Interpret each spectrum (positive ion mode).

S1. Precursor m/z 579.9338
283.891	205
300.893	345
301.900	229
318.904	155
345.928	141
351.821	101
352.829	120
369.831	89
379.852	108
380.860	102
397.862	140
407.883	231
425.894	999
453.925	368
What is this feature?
Likely inorganic or metal-containing ion. (p = 0.80). Eluted at 6.9 min.

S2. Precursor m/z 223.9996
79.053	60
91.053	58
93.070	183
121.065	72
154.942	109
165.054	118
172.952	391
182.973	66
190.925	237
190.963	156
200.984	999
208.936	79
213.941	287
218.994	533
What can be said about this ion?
Formula: undetermined. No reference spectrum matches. Eluted at 6.9 min.

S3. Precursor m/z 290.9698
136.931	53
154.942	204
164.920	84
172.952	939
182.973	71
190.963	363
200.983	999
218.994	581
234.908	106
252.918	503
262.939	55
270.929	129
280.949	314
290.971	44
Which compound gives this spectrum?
Likely inorganic or metal-containing ion. (p = 0.80). Eluted at 6.9 min.

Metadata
Sample origin: Solanum lycopersicum
MS platform: Q Exactive
Method: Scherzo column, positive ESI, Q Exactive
Material: Seedling
Time: 48h
Extract: methanol-water (1:1)
Dataset: Tomato Endophyte Positive Mode
Keywords: Tomato, Endophyte
